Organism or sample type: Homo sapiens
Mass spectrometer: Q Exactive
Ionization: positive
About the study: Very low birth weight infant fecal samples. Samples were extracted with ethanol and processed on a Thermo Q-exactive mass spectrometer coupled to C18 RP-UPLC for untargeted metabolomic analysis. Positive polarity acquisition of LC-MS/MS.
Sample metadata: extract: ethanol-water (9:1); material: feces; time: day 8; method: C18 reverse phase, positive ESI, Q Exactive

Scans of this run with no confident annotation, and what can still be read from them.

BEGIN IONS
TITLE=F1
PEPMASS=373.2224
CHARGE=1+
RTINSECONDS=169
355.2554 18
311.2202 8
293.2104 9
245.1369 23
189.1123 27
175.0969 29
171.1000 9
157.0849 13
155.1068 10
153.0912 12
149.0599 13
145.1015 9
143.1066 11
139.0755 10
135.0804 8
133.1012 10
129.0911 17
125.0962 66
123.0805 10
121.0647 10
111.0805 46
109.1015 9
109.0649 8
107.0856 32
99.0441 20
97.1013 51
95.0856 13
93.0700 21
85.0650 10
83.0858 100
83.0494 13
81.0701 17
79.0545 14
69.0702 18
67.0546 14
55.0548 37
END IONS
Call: Tentative composition C19H33O7+. Estimated probability 0.88.
Peak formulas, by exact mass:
  311.2202: C18H31O4+ (CH2O3 lost)
  293.2104: C18H29O3+ (CH4O4 lost)
  245.1369: C12H21O5+
  189.1123: C9H17O4+
  175.0969: C8H15O4+
  157.0849: C8H13O3+
  155.1068: C9H15O2+
  153.0912: C9H13O2+
  149.0599: C9H9O2+
  145.1015: C11H13+
  143.1066: C8H15O2+
  139.0755: C8H11O2+
  135.0804: C9H11O+
  133.1012: C10H13+
  129.0911: C7H13O2+
  125.0962: C8H13O+
  123.0805: C8H11O+
  121.0647: C8H9O+
  111.0805: C7H11O+
  109.1015: C8H13+
  109.0649: C7H9O+
  107.0856: C8H11+
  99.0441: C5H7O2+
  97.1013: C7H13+
  95.0856: C7H11+
  93.0700: C7H9+
  85.0650: C5H9O+
  83.0858: C6H11+
  83.0494: C5H7O+
  81.0701: C6H9+
  79.0545: C6H7+
  69.0702: C5H9+
  67.0546: C5H7+
  55.0548: C4H7+

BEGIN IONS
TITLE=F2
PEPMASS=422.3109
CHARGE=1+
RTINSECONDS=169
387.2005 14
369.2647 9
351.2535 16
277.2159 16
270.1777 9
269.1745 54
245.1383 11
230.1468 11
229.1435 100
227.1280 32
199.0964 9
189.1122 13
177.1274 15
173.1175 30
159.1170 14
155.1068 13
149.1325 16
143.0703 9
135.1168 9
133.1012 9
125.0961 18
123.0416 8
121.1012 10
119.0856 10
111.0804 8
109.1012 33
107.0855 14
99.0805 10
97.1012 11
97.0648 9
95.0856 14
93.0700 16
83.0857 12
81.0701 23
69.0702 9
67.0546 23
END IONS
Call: Tentatively the lipid MG 18:1;O3 (C21H40O7, [M+NH4]+). Estimated probability 0.52.
Peak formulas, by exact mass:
  369.2647: C21H37O5+ (2 H2O + NH3 lost)
  351.2535: C21H35O4+ (H9NO3 lost)
  277.2159: C18H29O2+
  229.1435: C12H21O4+
  227.1280: C12H19O4+
  199.0964: C10H15O4+
  189.1122: C9H17O4+
  177.1274: C12H17O+
  173.1175: C9H17O3+
  159.1170: C12H15+
  155.1068: C9H15O2+
  149.1325: C11H17+
  143.0703: C7H11O3+
  135.1168: C10H15+
  133.1012: C10H13+
  125.0961: C8H13O+
  121.1012: C9H13+
  119.0856: C9H11+
  111.0804: C7H11O+
  109.1012: C8H13+
  107.0855: C8H11+
  99.0805: C6H11O+
  97.1012: C7H13+
  97.0648: C6H9O+
  95.0856: C7H11+
  93.0700: C7H9+
  83.0857: C6H11+
  81.0701: C6H9+
  69.0702: C5H9+
  67.0546: C5H7+

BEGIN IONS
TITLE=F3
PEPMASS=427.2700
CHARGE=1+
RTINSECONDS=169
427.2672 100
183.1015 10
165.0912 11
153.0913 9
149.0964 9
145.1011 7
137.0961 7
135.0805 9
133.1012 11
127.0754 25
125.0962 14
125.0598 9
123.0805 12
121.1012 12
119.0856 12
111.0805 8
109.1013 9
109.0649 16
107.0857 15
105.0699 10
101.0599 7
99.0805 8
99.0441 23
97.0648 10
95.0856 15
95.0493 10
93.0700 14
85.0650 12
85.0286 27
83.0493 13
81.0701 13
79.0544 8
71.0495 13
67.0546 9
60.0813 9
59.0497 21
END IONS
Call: Tentative composition C21H40NaO7+. Another ion of the same compound would help confirm this. Estimated probability 0.65.
Peak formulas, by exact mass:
  427.2672: C21H40NaO7+ (precursor)
  183.1015: C10H15O3+
  165.0912: C10H13O2+
  153.0913: C9H13O2+
  149.0964: C10H13O+
  145.1011: C11H13+
  137.0961: C9H13O+
  135.0805: C9H11O+
  133.1012: C10H13+
  127.0754: C7H11O2+
  125.0962: C8H13O+
  125.0598: C7H9O2+
  123.0805: C8H11O+
  121.1012: C9H13+
  119.0856: C9H11+
  111.0805: C7H11O+
  109.1013: C8H13+
  109.0649: C7H9O+
  107.0857: C8H11+
  105.0699: C8H9+
  101.0599: C5H9O2+
  99.0805: C6H11O+
  99.0441: C5H7O2+
  97.0648: C6H9O+
  95.0856: C7H11+
  95.0493: C6H7O+
  93.0700: C7H9+
  85.0650: C5H9O+
  85.0286: C4H5O2+
  83.0493: C5H7O+
  81.0701: C6H9+
  79.0544: C6H7+
  71.0495: C4H7O+
  67.0546: C5H7+
  59.0497: C3H7O+

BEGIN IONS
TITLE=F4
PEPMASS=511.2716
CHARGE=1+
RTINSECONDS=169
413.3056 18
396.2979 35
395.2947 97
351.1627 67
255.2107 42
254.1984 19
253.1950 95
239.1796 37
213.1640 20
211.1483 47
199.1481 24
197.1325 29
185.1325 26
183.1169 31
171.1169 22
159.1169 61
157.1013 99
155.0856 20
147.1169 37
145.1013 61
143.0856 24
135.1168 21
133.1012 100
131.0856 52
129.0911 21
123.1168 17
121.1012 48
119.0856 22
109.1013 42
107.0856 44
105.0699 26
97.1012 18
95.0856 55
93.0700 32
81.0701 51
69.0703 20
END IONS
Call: Ion C27H43O7S+, likely [M+H]+ of C27H42O7S; structure open. Class: Steroids and steroid derivatives. Estimated probability 0.75.
Peak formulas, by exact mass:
  413.3056: C27H41O3+ (H2O4S lost)
  351.1627: C19H27O4S+
  255.2107: C19H27+
  253.1950: C19H25+
  239.1796: C18H23+
  213.1640: C16H21+
  211.1483: C16H19+
  199.1481: C15H19+
  197.1325: C15H17+
  185.1325: C14H17+
  183.1169: C14H15+
  171.1169: C13H15+
  159.1169: C12H15+
  157.1013: C12H13+
  155.0856: C12H11+
  147.1169: C11H15+
  145.1013: C11H13+
  143.0856: C11H11+
  135.1168: C10H15+
  133.1012: C10H13+
  131.0856: C10H11+
  129.0911: C7H13O2+
  123.1168: C9H15+
  121.1012: C9H13+
  119.0856: C9H11+
  109.1013: C8H13+
  107.0856: C8H11+
  105.0699: C8H9+
  97.1012: C7H13+
  95.0856: C7H11+
  93.0700: C7H9+
  81.0701: C6H9+
  69.0703: C5H9+

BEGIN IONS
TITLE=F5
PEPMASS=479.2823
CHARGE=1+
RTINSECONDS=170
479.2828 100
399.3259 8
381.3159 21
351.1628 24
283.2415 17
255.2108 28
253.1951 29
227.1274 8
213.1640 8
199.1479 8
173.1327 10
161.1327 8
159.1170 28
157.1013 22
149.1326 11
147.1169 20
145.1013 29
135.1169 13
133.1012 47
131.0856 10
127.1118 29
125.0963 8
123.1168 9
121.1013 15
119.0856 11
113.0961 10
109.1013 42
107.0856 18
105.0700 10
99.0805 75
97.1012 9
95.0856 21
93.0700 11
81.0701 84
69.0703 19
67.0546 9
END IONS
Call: Tentative composition C27H43O5S+. Estimated probability 0.56.
Peak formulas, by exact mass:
  479.2828: C27H43O5S+ (precursor)
  399.3259: C27H43O2+ (SO3 lost)
  381.3159: C27H41O+ (H2O4S lost)
  351.1628: C19H27O4S+
  283.2415: C21H31+
  255.2108: C19H27+
  253.1951: C19H25+
  227.1274: C12H19O4+
  213.1640: C16H21+
  199.1479: C15H19+
  173.1327: C13H17+
  161.1327: C12H17+
  159.1170: C12H15+
  157.1013: C12H13+
  149.1326: C11H17+
  147.1169: C11H15+
  145.1013: C11H13+
  135.1169: C10H15+
  133.1012: C10H13+
  131.0856: C10H11+
  127.1118: C8H15O+
  125.0963: C8H13O+
  123.1168: C9H15+
  121.1013: C9H13+
  119.0856: C9H11+
  113.0961: C7H13O+
  109.1013: C8H13+
  107.0856: C8H11+
  105.0700: C8H9+
  99.0805: C6H11O+
  97.1012: C7H13+
  95.0856: C7H11+
  93.0700: C7H9+
  81.0701: C6H9+
  69.0703: C5H9+
  67.0546: C5H7+

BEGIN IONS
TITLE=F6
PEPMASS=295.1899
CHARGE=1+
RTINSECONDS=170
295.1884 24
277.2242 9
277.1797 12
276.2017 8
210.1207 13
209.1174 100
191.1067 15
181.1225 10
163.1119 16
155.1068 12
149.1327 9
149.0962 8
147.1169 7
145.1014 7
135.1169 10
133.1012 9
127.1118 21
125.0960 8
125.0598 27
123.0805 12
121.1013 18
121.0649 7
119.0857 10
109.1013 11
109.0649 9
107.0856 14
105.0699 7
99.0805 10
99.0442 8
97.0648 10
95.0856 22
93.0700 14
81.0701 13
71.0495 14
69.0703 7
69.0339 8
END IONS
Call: Ion C17H27O4+, likely [M+H]+ of C17H26O4; structure open. Estimated probability 0.88.
Peak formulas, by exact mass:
  295.1884: C17H27O4+ (precursor)
  277.1797: C17H25O3+ (H2O lost)
  209.1174: C12H17O3+ (C5H10O lost)
  191.1067: C12H15O2+
  181.1225: C11H17O2+
  163.1119: C11H15O+
  155.1068: C9H15O2+
  149.1327: C11H17+
  149.0962: C10H13O+
  147.1169: C11H15+
  145.1014: C11H13+
  135.1169: C10H15+
  133.1012: C10H13+
  127.1118: C8H15O+
  125.0960: C8H13O+
  125.0598: C7H9O2+
  123.0805: C8H11O+
  121.1013: C9H13+
  121.0649: C8H9O+
  119.0857: C9H11+
  109.1013: C8H13+
  109.0649: C7H9O+
  107.0856: C8H11+
  105.0699: C8H9+
  99.0805: C6H11O+
  99.0442: C5H7O2+
  97.0648: C6H9O+
  95.0856: C7H11+
  93.0700: C7H9+
  81.0701: C6H9+
  71.0495: C4H7O+
  69.0703: C5H9+
  69.0339: C4H5O+

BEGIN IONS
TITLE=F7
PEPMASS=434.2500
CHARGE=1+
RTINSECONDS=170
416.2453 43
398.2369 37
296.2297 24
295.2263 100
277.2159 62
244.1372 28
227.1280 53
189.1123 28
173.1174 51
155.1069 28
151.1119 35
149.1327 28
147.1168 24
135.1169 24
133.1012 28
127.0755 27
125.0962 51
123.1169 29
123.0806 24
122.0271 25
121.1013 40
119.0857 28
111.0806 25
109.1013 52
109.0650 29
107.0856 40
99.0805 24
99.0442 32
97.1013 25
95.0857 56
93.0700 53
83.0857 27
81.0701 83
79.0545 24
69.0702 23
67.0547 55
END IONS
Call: Fragments with one fitting formula: 149.1327 C11H17+, 147.1168 C11H15+, 135.1169 C10H15+, 133.1012 C10H13+, 123.1169 C9H15+, 121.1013 C9H13+, 119.0857 C9H11+, 109.1013 C8H13+, 107.0856 C8H11+, 97.1013 C7H13+, 95.0857 C7H11+, 93.0700 C7H9+, 83.0857 C6H11+, 81.0701 C6H9+, 79.0545 C6H7+, 69.0702 C5H9+, 67.0547 C5H7+.

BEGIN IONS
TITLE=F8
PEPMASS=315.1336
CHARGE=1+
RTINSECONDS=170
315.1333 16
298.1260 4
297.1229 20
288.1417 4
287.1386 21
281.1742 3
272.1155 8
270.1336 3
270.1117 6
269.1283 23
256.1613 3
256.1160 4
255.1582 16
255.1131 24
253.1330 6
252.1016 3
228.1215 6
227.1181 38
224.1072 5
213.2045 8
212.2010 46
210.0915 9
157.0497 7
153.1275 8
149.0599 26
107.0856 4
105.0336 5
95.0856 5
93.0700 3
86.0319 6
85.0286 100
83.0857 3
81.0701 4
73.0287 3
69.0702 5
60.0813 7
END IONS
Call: Ion C17H19N2O4+, likely [M+H]+ of C17H18N2O4; structure open. This scan alone may not settle the call. Estimated probability 0.88.
Peak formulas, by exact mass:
  315.1333: C17H19N2O4+ (precursor)
  297.1229: C17H17N2O3+ (H2O lost)
  287.1386: C16H19N2O3+ (CO lost)
  270.1117: C16H16NO3+ (CH3NO lost)
  269.1283: C16H17N2O2+ (CH2O2 lost)
  255.1131: C15H15N2O2+ (C2H4O2 lost)
  253.1330: C16H17N2O+ (CH2O3 lost)
  227.1181: C14H15N2O+ (C3H4O3 lost)
  224.1072: C15H14NO+ (C2H5NO3 lost)
  210.0915: C14H12NO+
  157.0497: C7H9O4+
  149.0599: C9H9O2+
  105.0336: C7H5O+
  95.0856: C7H11+
  85.0286: C4H5O2+
  81.0701: C6H9+
  69.0702: C5H9+
  60.0813: C3H10N+
Candidates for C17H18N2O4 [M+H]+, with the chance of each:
  C=CC1=C(C)C(=O)NC1=Cc1[nH]c(C=O)c(CCC(=O)O)c1C (0.16)
  C=CC1=C(C)C(=Cc2[nH]c(C=O)c(CCC(=O)O)c2C)NC1=O (0.08)
  other (0.76)

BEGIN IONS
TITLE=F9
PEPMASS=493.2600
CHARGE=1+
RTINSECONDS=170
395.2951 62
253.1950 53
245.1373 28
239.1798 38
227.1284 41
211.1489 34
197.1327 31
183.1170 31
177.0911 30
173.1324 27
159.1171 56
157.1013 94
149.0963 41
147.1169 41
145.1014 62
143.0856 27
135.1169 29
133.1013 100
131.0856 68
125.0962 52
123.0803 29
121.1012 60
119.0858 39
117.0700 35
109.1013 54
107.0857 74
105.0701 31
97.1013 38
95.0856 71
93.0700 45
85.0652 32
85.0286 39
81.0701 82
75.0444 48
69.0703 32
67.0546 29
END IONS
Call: Fragments with one fitting formula: 173.1324 C13H17+, 159.1171 C12H15+, 157.1013 C12H13+, 147.1169 C11H15+, 145.1014 C11H13+, 143.0856 C11H11+, 135.1169 C10H15+, 133.1013 C10H13+, 131.0856 C10H11+, 121.1012 C9H13+, 119.0858 C9H11+, 117.0700 C9H9+, 109.1013 C8H13+, 107.0857 C8H11+, 105.0701 C8H9+, 97.1013 C7H13+, 95.0856 C7H11+, 93.0700 C7H9+, 85.0652 C5H9O+, 85.0286 C4H5O2+, 81.0701 C6H9+, 75.0444 C3H7O2+, 69.0703 C5H9+, 67.0546 C5H7+. Ranked ion formulas (unconfirmed): C30H37O6+ (95% of fragment height); C27H41O6S+ (100% of fragment height).

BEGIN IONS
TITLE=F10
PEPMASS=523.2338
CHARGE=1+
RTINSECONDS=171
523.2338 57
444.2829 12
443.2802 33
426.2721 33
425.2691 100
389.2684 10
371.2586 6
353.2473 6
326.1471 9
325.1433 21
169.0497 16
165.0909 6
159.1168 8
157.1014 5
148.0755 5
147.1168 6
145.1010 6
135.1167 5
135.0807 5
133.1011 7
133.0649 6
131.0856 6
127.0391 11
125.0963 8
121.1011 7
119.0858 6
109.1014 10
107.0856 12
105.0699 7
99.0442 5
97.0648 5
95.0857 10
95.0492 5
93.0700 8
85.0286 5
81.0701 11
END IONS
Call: Fragments with one fitting formula: 159.1168 C12H15+, 157.1014 C12H13+, 147.1168 C11H15+, 145.1010 C11H13+, 133.1011 C10H13+, 131.0856 C10H11+, 121.1011 C9H13+, 119.0858 C9H11+, 109.1014 C8H13+, 107.0856 C8H11+, 105.0699 C8H9+, 95.0857 C7H11+, 93.0700 C7H9+, 81.0701 C6H9+.

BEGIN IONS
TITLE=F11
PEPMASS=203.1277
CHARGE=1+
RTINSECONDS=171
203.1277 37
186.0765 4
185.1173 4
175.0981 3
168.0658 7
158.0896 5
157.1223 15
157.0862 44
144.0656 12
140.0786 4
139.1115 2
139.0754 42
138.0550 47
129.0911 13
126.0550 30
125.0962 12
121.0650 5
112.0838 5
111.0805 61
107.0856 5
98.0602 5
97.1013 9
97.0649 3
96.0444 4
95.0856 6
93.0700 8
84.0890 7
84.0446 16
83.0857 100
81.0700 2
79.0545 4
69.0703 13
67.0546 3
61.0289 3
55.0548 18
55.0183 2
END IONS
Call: [M+H]+ of C10H18O4; best candidate, uncertain: 8-ethoxy-8-oxooctanoic acid, CCOC(=O)CCCCCCC(=O)O. Class: Fatty Acyls. Estimated probability 0.66.
Peak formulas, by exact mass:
  203.1277: C10H19O4+ (precursor)
  185.1173: C10H17O3+ (H2O lost)
  157.1223: C9H17O2+ (CH2O2 lost)
  157.0862: C8H13O3+ (C2H6O lost)
  139.0754: C8H11O2+ (C2H8O2 lost)
  129.0911: C7H13O2+ (C3H6O2 lost)
  125.0962: C8H13O+ (C2H6O3 lost)
  121.0650: C8H9O+ (C2H10O3 lost)
  111.0805: C7H11O+ (C3H8O3 lost)
  107.0856: C8H11+ (C2H8O4 lost)
  97.1013: C7H13+
  95.0856: C7H11+
  93.0700: C7H9+
  83.0857: C6H11+
  79.0545: C6H7+
  69.0703: C5H9+
  55.0548: C4H7+
Candidates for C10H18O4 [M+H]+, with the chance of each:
  8-ethoxy-8-oxooctanoic acid, CCOC(=O)CCCCCCC(=O)O (0.66)
  Sebacic acid, O=C(O)CCCCCCCCC(=O)O (0.04)
  other (0.30)

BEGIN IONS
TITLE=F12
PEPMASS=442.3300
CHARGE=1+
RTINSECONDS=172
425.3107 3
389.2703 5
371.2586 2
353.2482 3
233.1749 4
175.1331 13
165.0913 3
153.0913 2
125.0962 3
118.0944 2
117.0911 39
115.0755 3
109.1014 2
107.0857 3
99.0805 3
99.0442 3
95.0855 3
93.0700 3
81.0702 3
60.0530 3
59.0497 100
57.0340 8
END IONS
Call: Fragments with one fitting formula: 59.0497 C3H7O+, 57.0340 C3H5O+. Ranked ion formulas (unconfirmed): C28H44NO3+ (86% of fragment height).

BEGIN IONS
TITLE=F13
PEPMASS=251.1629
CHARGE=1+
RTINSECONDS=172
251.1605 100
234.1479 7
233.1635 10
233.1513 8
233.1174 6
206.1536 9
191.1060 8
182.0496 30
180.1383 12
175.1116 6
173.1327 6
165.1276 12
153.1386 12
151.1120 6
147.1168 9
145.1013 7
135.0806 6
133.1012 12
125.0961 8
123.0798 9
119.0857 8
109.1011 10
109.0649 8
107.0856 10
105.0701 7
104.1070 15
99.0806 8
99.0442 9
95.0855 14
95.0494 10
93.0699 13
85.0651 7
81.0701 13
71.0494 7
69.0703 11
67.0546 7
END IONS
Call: Mass differences fit H2O to 233.1513. Fragments with one fitting formula: 173.1327 C13H17+, 147.1168 C11H15+, 145.1013 C11H13+, 133.1012 C10H13+, 119.0857 C9H11+, 109.1011 C8H13+, 107.0856 C8H11+, 105.0701 C8H9+, 104.1070 C5H14NO+, 95.0855 C7H11+, 93.0699 C7H9+, 81.0701 C6H9+, 69.0703 C5H9+, 67.0546 C5H7+.

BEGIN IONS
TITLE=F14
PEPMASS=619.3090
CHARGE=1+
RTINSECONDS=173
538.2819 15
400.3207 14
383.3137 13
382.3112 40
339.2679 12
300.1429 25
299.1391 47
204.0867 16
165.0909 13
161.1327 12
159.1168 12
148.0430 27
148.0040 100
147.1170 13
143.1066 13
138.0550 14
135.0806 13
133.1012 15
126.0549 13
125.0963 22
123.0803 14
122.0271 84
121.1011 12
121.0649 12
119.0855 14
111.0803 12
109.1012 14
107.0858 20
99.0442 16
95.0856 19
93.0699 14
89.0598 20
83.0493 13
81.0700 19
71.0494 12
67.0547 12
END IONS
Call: Tentative composition C33H47O11+. The call may need more than this one scan. Estimated probability 0.52.
Peak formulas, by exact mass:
  339.2679: C24H35O+
  165.0909: C10H13O2+
  161.1327: C12H17+
  159.1168: C12H15+
  147.1170: C11H15+
  143.1066: C8H15O2+
  135.0806: C9H11O+
  133.1012: C10H13+
  125.0963: C8H13O+
  123.0803: C8H11O+
  121.1011: C9H13+
  121.0649: C8H9O+
  119.0855: C9H11+
  111.0803: C7H11O+
  109.1012: C8H13+
  107.0858: C8H11+
  99.0442: C5H7O2+
  95.0856: C7H11+
  93.0699: C7H9+
  89.0598: C4H9O2+
  83.0493: C5H7O+
  81.0700: C6H9+
  71.0494: C4H7O+
  67.0547: C5H7+

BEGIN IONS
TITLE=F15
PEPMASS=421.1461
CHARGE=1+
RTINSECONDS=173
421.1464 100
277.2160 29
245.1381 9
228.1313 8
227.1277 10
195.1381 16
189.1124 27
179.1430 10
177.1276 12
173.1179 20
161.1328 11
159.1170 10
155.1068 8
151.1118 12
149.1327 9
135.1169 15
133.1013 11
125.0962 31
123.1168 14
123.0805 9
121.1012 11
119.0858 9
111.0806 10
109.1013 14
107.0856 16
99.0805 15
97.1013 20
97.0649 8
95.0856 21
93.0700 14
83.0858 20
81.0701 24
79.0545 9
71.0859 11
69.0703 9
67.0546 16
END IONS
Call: Tentative composition C19H26NaO9+. Another ion of the same compound would help confirm this. Estimated probability 0.74.
Peak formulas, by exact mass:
  421.1464: C19H26NaO9+ (precursor)
  245.1381: C12H21O5+
  227.1277: C12H19O4+
  195.1381: C12H19O2+
  189.1124: C9H17O4+
  179.1430: C12H19O+
  177.1276: C12H17O+
  173.1179: C9H17O3+
  161.1328: C12H17+
  159.1170: C12H15+
  155.1068: C9H15O2+
  151.1118: C10H15O+
  149.1327: C11H17+
  135.1169: C10H15+
  133.1013: C10H13+
  125.0962: C8H13O+
  123.1168: C9H15+
  123.0805: C8H11O+
  121.1012: C9H13+
  119.0858: C9H11+
  111.0806: C7H11O+
  109.1013: C8H13+
  107.0856: C8H11+
  99.0805: C6H11O+
  97.1013: C7H13+
  97.0649: C6H9O+
  95.0856: C7H11+
  93.0700: C7H9+
  83.0858: C6H11+
  81.0701: C6H9+
  79.0545: C6H7+
  71.0859: C5H11+
  69.0703: C5H9+
  67.0546: C5H7+

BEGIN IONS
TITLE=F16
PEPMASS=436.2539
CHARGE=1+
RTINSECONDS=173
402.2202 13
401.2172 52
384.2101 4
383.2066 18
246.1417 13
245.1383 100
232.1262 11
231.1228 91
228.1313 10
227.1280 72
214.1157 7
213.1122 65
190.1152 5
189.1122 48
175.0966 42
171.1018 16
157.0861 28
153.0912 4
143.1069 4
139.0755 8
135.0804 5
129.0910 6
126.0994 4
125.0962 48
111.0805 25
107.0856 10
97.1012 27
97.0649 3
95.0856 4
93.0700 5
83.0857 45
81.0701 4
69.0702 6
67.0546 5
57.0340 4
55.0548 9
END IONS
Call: Tentative composition C20H38NO9+.
Peak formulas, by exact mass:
  401.2172: C20H33O8+ (H2O + NH3 lost)
  383.2066: C20H31O7+ (2 H2O + NH3 lost)
  245.1383: C12H21O5+
  231.1228: C11H19O5+
  227.1280: C12H19O4+
  213.1122: C11H17O4+
  189.1122: C9H17O4+
  175.0966: C8H15O4+
  171.1018: C9H15O3+
  157.0861: C8H13O3+
  153.0912: C9H13O2+
  139.0755: C8H11O2+
  135.0804: C9H11O+
  129.0910: C7H13O2+
  125.0962: C8H13O+
  111.0805: C7H11O+
  107.0856: C8H11+
  97.1012: C7H13+
  95.0856: C7H11+
  93.0700: C7H9+
  83.0857: C6H11+
  69.0702: C5H9+
  67.0546: C5H7+
  55.0548: C4H7+
